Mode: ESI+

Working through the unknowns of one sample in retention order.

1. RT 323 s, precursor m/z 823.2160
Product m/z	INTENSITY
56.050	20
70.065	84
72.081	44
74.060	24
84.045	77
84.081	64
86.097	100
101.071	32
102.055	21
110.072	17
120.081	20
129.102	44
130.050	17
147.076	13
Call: Fragments with one fitting formula: 147.076 C5H11N2O3+, 130.050 C5H8NO3+, 129.102 C6H13N2O+, 120.081 C8H10N+, 110.072 C5H8N3+, 102.055 C4H8NO2+, 101.071 C4H9N2O+, 86.097 C5H12N+, 84.081 C5H10N+, 84.045 C4H6NO+, 74.060 C3H8NO+, 72.081 C4H10N+, 70.065 C4H8N+, 56.050 C3H6N+. No formula scored well. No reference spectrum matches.

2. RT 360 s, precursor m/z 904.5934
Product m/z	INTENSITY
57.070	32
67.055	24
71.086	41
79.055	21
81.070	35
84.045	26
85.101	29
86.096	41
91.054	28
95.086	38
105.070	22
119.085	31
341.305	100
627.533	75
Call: Fragments with one fitting formula: 119.085 C9H11+, 105.070 C8H9+, 95.086 C7H11+, 91.054 C7H7+, 86.096 C5H12N+, 85.101 C6H13+, 84.045 C4H6NO+, 81.070 C6H9+, 79.055 C6H7+, 71.086 C5H11+, 67.055 C5H7+, 57.070 C4H9+. No formula scored well. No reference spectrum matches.

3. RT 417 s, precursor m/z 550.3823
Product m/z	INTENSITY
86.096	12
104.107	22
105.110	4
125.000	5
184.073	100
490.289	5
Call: Fragments with one fitting formula: 104.107 C5H14NO+, 86.096 C5H12N+. No formula scored well. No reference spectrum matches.

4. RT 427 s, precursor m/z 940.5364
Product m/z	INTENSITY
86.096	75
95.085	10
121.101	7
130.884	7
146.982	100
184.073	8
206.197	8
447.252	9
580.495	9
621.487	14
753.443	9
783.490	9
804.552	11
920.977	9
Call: Fragments with one fitting formula: 95.085 C7H11+, 86.096 C5H12N+. No formula scored well. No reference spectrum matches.

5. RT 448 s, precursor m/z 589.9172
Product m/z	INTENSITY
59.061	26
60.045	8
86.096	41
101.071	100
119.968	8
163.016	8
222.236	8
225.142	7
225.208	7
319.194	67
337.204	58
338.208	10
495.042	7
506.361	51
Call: Fragments with one fitting formula: 101.071 C4H9N2O+, 86.096 C5H12N+, 60.045 C2H6NO+, 59.061 C2H7N2+. No formula scored well. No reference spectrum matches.
